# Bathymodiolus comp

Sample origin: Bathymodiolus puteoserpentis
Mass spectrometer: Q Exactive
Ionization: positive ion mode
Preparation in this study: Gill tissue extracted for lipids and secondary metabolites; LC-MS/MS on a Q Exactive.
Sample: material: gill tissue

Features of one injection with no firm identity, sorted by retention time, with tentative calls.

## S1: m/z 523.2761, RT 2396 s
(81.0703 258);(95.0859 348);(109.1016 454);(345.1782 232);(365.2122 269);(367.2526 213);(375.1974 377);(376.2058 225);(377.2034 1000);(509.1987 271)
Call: Fragments with one fitting formula: 109.1016 C8H13+, 95.0859 C7H11+, 81.0703 C6H9+. Formula: undetermined. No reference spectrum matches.

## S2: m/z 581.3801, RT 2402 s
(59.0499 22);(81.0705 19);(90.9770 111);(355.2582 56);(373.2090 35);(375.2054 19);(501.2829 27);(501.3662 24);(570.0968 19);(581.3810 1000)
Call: Best ion formula, uncertain: C34H54NaO6+. This ion alone may not settle the call.

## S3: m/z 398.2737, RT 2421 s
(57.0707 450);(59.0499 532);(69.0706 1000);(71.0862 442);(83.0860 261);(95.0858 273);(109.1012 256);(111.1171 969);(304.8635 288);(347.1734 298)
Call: Fragments with one fitting formula: 111.1171 C8H15+, 109.1012 C8H13+, 95.0858 C7H11+, 83.0860 C6H11+, 71.0862 C5H11+, 69.0706 C5H9+. Formula: undetermined. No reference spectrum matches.

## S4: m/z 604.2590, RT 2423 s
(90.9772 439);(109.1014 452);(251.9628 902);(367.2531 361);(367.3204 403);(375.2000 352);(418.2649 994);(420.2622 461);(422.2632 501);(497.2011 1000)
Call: Fragments with one fitting formula: 109.1014 C8H13+. Formula: undetermined. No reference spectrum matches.

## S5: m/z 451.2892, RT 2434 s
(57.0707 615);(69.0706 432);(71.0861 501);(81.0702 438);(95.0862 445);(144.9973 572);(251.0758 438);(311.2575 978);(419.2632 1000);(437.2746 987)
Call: Fragments with one fitting formula: 95.0862 C7H11+, 81.0702 C6H9+, 71.0861 C5H11+, 69.0706 C5H9+. Formula: undetermined. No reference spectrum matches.

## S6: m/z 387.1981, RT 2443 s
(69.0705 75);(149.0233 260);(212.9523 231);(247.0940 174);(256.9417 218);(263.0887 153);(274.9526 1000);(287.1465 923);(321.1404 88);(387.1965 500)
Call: Fragments with one fitting formula: 69.0705 C5H9+. Formula: undetermined. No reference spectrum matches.

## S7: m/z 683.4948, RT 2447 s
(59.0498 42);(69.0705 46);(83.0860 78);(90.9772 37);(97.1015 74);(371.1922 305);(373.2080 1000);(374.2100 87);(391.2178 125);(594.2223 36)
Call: Fragments with one fitting formula: 97.1015 C7H13+, 83.0860 C6H11+. Formula: undetermined. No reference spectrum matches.

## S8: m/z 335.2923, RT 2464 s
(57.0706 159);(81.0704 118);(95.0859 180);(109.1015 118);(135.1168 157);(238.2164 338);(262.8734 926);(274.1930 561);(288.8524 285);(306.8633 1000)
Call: Fragments with one fitting formula: 135.1168 C10H15+, 109.1015 C8H13+, 95.0859 C7H11+, 81.0704 C6H9+. Formula: undetermined. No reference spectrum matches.

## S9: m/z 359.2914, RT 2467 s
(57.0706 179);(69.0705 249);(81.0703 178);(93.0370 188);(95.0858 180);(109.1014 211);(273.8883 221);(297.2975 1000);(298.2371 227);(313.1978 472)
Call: The ion is C22H40NaO2+. This ion alone may not settle the call.

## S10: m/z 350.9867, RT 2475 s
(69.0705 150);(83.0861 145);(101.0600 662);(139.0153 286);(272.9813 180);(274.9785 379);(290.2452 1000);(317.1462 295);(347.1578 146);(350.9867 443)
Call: Best ion formula, uncertain: C9H18Cl3NaO4P+. What was isolated is the M+2 isotope of that ion.

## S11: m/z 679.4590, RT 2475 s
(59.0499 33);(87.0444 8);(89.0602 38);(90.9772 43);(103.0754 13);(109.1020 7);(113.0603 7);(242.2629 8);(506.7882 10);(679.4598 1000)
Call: Best ion formula, uncertain: C33H68NaO12+. Likely class: Organooxygen compounds. This ion alone may not settle the call.
Peak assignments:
  679.4598 = C33H68NaO12+ (precursor)
  113.0603 = C6H9O2+
  109.1020 = C8H13+
  103.0754 = C5H11O2+
  89.0602 = C4H9O2+
  87.0444 = C4H7O2+
  59.0499 = C3H7O+

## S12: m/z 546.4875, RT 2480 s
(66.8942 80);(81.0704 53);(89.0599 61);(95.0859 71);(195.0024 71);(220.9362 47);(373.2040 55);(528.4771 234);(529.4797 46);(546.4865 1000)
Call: Best ion formula, uncertain: C35H64NO3+.

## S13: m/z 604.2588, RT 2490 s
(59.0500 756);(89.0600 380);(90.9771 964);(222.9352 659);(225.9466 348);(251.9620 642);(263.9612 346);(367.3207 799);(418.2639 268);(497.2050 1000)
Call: Fragments with one fitting formula: 89.0600 C4H9O2+. Possible markers: 89.0600 (polyethylene glycol unit). Formula: undetermined. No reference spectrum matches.

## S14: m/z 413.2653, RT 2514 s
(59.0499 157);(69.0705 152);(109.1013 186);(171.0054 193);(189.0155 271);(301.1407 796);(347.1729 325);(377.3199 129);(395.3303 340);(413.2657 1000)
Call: Best ion formula, uncertain: C24H38NaO4+. Likely class: Benzene and substituted derivatives.
Peak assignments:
  413.2657 = C24H38NaO4+ (precursor)
  189.0155 = C8H6NaO4+
  109.1013 = C8H13+
  69.0705 = C5H9+
  59.0499 = C3H7O+

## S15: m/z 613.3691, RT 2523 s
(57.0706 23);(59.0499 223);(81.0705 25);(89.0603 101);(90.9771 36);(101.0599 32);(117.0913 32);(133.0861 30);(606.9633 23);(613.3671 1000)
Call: Fragments with one fitting formula: 133.0861 C6H13O3+, 117.0913 C6H13O2+, 101.0599 C5H9O2+, 89.0603 C4H9O2+, 81.0705 C6H9+, 57.0706 C4H9+. Possible markers: 89.0603 (polyethylene glycol unit). Formula: undetermined. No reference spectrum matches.

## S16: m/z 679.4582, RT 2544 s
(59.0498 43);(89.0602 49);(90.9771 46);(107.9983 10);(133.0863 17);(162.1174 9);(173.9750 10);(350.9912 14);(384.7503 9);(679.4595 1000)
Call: Tentatively PPG (11), CC(O)COC(C)COC(C)COC(C)COC(C)COC(C)COC(C)COC(C)COC(C)COC(C)COC(C)CO (C33H68O12, [M+Na]+). This ion alone may not settle the call.
Peak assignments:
  679.4595 = C33H68NaO12+ (precursor)
  133.0863 = C6H13O3+
  89.0602 = C4H9O2+
  59.0498 = C3H7O+

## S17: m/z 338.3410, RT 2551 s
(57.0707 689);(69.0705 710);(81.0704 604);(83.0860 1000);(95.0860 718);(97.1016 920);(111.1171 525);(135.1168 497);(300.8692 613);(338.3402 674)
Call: Candidate ion formulas, none certain: C22H44NO+, score 0.71. Top candidate: [M+H]+ of C22H43NO. Assuming C22H44NO+: main product ions: 135.1168 C10H15+, 111.1171 C8H15+, 97.1016 C7H13+, 95.0860 C7H11+, 83.0860 C6H11+, 81.0704 C6H9+, 69.0705 C5H9+, 57.0707 C4H9+. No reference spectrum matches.

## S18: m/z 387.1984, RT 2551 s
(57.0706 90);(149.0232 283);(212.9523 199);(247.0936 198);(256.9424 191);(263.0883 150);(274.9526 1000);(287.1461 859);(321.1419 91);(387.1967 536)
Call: Formula: undetermined. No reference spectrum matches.

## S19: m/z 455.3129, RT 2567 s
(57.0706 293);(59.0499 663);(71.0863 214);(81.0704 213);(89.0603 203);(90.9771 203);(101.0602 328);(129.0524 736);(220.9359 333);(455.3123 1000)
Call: Fragments with one fitting formula: 101.0602 C5H9O2+, 89.0603 C4H9O2+, 81.0704 C6H9+, 71.0863 C5H11+, 57.0706 C4H9+. Possible markers: 89.0603 (polyethylene glycol unit). Formula: undetermined. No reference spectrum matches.

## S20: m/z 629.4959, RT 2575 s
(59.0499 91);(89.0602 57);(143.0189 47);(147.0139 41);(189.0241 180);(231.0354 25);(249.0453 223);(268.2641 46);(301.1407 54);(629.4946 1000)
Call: Fragments with one fitting formula: 89.0602 C4H9O2+. Possible markers: 89.0602 (polyethylene glycol unit). Formula: undetermined. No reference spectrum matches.

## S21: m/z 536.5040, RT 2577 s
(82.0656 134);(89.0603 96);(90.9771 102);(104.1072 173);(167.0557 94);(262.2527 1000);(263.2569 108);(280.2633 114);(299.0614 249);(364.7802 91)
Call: The ion is C34H66NO3+.

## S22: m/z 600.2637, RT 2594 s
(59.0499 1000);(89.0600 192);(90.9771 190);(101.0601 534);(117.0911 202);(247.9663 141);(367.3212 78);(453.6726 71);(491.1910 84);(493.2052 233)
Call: Fragments with one fitting formula: 117.0911 C6H13O2+, 101.0601 C5H9O2+, 89.0600 C4H9O2+, 59.0499 C3H7O+. Possible markers: 89.0600 (polyethylene glycol unit). Formula: undetermined. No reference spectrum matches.

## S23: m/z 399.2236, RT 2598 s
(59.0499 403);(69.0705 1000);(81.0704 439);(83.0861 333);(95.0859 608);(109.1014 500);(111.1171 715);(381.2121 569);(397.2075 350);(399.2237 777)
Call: Candidate ion formulas, none certain: C18H31N4O6+, score 0.52. Top candidate: [M+H]+ of C18H30N4O6. Assuming C18H31N4O6+: peaks explained: 111.1171 C8H15+, 109.1014 C8H13+, 95.0859 C7H11+, 83.0861 C6H11+, 81.0704 C6H9+, 69.0705 C5H9+, 59.0499 C3H7O+. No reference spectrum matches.

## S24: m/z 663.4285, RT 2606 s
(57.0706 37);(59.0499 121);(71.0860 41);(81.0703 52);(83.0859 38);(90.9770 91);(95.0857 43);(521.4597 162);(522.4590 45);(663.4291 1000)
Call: Fragments with one fitting formula: 95.0857 C7H11+, 83.0859 C6H11+, 81.0703 C6H9+, 71.0860 C5H11+. Formula: undetermined. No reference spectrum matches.

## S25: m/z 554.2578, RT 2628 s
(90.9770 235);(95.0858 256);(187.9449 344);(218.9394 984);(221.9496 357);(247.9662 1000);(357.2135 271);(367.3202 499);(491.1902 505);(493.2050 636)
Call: Fragments with one fitting formula: 95.0858 C7H11+. Formula: undetermined. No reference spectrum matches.

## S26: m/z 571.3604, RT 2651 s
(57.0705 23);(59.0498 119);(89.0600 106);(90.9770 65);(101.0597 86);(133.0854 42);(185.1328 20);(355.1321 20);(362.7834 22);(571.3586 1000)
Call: Fragments with one fitting formula: 101.0597 C5H9O2+, 89.0600 C4H9O2+, 59.0498 C3H7O+, 57.0705 C4H9+. Possible markers: 89.0600 (polyethylene glycol unit). Formula: undetermined. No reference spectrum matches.

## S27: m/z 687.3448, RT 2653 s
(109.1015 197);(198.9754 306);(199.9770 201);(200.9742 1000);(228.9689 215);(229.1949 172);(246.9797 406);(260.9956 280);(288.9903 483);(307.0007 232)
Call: Fragments with one fitting formula: 109.1015 C8H13+. Formula: undetermined. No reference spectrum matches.

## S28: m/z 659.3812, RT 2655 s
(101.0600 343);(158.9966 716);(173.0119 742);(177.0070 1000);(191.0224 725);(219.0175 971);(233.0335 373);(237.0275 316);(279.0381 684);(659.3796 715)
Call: Fragments with one fitting formula: 101.0600 C5H9O2+. Formula: undetermined. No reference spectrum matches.

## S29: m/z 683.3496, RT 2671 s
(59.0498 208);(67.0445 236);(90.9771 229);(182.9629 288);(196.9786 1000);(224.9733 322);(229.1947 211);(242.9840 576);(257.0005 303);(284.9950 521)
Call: Fragments with one fitting formula: 59.0498 C3H7O+. Formula: undetermined. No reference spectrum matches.

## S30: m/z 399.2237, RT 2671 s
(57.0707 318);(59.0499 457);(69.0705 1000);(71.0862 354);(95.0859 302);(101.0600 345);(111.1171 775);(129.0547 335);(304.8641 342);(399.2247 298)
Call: Fragments with one fitting formula: 129.0547 C6H9O3+, 111.1171 C8H15+, 101.0600 C5H9O2+, 95.0859 C7H11+, 71.0862 C5H11+, 69.0705 C5H9+. Formula: undetermined. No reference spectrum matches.

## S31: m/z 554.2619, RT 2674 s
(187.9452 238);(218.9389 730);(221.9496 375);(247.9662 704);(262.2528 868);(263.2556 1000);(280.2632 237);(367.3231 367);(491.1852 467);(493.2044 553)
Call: Formula: undetermined. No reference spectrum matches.

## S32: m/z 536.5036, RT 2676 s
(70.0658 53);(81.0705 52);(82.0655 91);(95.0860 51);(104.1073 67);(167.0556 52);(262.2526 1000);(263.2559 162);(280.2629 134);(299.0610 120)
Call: The ion is C34H66NO3+.

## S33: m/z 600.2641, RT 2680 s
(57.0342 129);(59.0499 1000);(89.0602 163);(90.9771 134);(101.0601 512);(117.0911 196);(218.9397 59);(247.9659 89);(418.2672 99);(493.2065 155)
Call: Tentatively Lyoniresinol 9'-glucoside, COc1cc(C2c3c(cc(OC)c(O)c3OC)CC(CO)C2COC2OC(CO)C(O)C(O)C2O)cc(OC)c1O or a related isomer (C28H38O13, [M+NH4]+). The call may need more than this one scan.
Peak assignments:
  493.2065 = C25H33O10+
  117.0911 = C6H13O2+
  101.0601 = C5H9O2+
  89.0602 = C4H9O2+
  59.0499 = C3H7O+
  57.0342 = C3H5O+
Possible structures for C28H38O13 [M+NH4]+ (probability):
  Lyoniresinol 9'-glucoside, COc1cc(C2c3c(cc(OC)c(O)c3OC)CC(CO)C2COC2OC(CO)C(O)C(O)C2O)cc(OC)c1O: 30%
  Lyoniresinol 9-glucoside, COc1cc(C2c3c(cc(OC)c(O)c3OC)CC(COC3OC(CO)C(O)C(O)C3O)C2CO)cc(OC)c1O: 3%
  not listed: 67%

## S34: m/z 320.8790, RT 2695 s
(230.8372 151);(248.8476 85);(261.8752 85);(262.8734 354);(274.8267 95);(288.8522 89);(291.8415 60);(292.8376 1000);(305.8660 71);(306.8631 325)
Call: Reads as inorganic or metal-containing ion.
